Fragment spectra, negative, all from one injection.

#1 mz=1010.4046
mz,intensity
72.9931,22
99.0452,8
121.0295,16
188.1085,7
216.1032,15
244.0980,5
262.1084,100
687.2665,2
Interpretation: Small ions: 99.0452 C5H7O2-, 72.9931 C2HO3-. Collision energy 27.5.

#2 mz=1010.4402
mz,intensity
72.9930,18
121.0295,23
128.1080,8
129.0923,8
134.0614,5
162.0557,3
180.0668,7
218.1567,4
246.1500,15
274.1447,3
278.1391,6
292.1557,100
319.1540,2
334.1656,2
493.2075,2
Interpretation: Small ions: 129.0923 C7H13O2-, 128.1080 C7H14NO-, 72.9930 C2HO3-. Collision energy 27.5.

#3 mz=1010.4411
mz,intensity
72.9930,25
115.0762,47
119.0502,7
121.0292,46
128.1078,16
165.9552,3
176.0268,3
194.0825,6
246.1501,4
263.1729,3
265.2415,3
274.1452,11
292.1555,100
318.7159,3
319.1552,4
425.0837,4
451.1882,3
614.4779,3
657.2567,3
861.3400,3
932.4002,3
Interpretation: Small ions: 128.1078 C7H14NO-, 121.0292 C7H5O2-, 115.0762 C6H11O2-, 72.9930 C2HO3-. Collision energy 27.5.

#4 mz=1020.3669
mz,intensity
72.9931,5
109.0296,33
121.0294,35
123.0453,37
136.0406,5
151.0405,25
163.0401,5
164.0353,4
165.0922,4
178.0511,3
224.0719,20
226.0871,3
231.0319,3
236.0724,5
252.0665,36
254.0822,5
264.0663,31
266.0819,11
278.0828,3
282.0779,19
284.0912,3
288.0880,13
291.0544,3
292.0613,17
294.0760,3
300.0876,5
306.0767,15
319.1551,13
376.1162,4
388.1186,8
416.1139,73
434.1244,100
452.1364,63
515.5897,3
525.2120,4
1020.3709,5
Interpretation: Small ions: 123.0453 C7H7O2-, 109.0296 C6H5O2-. Collision energy 27.5.

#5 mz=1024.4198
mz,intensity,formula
71.0139,7,C3H3O2-
87.0089,5,C3H3O3-
89.0244,10,C3H5O3-
121.0296,100,C7H5O2-
301.1454,6,C18H21O4-
319.1553,19,C18H23O5-
429.1437,2,
431.2079,4,
451.1977,27,C23H31O9-
493.2092,4,
535.2189,5,
615.2440,4,
657.2563,75,C34H41O13-
904.3828,8,
Interpretation: Tentatively CCCCCC(=O)NC(c1ccccc1)C(O)C(=O)OC1CC2(O)C(OC(=O)c3ccccc3)C3C4(OC(C)=O)COC4CC(OC4OCC(O)C(O)C4O)C3(C)C(=O)C(OC(C)=O)C(=C1C)C2(C)C or a related isomer (C51H65NO18, [M+HCOO]-). Likely class: Prenol lipids. Collision energy 27.5.
Candidates for C51H65NO18 [M+HCOO]-, with the chance of each: CCCCCC(=O)NC(c1ccccc1)C(O)C(=O)OC1CC2(O)C(OC(=O)c3ccccc3)C3C4(OC(C)=O)COC4CC(OC4OCC(O)C(O)C4O)C3(C)C(=O)C(OC(C)=O)C(=C1C)C2(C)C 0.18; none of these 0.82

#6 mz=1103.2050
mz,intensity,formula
117.0345,2,
151.0037,2,
374.0433,9,
389.0667,14,C22H13O7-
401.0296,6,
413.0677,3,
423.0886,2,
431.0778,8,C24H15O8-
442.0326,2,
451.0831,9,C27H15O7-
457.0569,5,C25H13O9-
475.0821,4,C29H15O7-
493.0566,3,
519.0721,88,
551.0986,100,
Interpretation: The ion is C62H39O20-. Likely class: Flavonoids. Collision energy 27.5.

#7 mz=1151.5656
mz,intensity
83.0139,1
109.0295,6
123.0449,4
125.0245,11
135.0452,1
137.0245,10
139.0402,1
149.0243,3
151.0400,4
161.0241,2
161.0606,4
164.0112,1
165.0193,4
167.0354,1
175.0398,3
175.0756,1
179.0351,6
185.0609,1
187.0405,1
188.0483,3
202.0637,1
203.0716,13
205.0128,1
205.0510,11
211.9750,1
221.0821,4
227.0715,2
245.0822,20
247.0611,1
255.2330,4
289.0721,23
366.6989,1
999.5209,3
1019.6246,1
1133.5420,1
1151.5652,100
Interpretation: Small ions: 139.0402 C7H7O3-, 125.0245 C6H5O3-, 123.0449 C7H7O2-, 109.0295 C6H5O2-. Collision energy 27.5.

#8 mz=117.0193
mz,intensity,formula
73.0294,100,C3H5O2- (loss of CO2)
99.0087,9,C4H3O3- (loss of H2O)
117.0193,23,C4H5O4- precursor
Interpretation: [M-H]- of C4H6O4, probably Succinic acid, O=C(O)CCC(=O)O. Collision energy 27.5.
Candidates for C4H6O4 [M-H]-, with the chance of each: Succinic acid, O=C(O)CCC(=O)O 0.72; none of these 0.28

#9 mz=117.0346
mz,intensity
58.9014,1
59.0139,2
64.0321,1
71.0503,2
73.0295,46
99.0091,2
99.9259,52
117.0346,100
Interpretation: Best ion formula, uncertain: C8H5O-. Collision energy 27.5.

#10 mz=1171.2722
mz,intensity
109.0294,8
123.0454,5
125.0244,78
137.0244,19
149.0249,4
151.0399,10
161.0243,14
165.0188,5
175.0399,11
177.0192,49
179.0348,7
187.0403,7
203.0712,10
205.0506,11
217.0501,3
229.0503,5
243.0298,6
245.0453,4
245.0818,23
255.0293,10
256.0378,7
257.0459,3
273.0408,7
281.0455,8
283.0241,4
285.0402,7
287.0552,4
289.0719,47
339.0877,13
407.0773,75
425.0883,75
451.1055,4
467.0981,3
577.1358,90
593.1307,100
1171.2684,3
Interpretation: Small ions: 151.0399 C8H7O3-, 125.0244 C6H5O3-, 123.0454 C7H7O2-, 109.0294 C6H5O2-. Collision energy 27.5.

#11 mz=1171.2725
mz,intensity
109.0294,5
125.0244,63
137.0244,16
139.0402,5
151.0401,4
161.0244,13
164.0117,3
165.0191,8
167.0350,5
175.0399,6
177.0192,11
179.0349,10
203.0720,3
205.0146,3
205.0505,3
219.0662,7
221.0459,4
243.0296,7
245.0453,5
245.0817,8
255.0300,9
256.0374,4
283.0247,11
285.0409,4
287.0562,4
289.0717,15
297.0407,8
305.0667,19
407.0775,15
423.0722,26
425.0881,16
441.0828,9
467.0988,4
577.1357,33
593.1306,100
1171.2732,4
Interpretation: Small ions: 165.0191 C8H5O4-, 139.0402 C7H7O3-, 125.0244 C6H5O3-. Collision energy 27.5.

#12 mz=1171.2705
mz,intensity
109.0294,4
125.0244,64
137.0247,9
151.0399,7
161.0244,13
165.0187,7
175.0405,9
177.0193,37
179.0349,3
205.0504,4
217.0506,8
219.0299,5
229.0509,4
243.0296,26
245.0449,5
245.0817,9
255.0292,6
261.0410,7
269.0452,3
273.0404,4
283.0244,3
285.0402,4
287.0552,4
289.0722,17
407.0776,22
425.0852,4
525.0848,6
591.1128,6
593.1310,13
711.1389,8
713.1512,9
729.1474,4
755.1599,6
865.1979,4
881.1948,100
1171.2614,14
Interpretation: Small ions: 151.0399 C8H7O3-, 125.0244 C6H5O3-. Collision energy 27.5.

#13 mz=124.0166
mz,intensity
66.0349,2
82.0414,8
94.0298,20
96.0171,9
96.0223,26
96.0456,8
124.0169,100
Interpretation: Mass differences fit CO to 96.0223. Collision energy 27.5.

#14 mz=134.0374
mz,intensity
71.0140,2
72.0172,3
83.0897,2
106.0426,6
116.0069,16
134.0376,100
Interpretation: Mass differences fit CO to 106.0426. Collision energy 27.5.

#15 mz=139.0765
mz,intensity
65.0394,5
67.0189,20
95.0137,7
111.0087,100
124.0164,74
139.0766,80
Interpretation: Likely formula C8H12O2 ([M-H]-, ion C8H11O2-). Collision energy 27.5.

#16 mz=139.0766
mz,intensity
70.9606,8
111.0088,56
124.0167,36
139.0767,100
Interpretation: Best ion formula, uncertain: C8H11O2-. Collision energy 27.5.

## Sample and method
Study organism: Taxus wallichiana var. chinensis
Acquired on: Q Exactive
Dataset: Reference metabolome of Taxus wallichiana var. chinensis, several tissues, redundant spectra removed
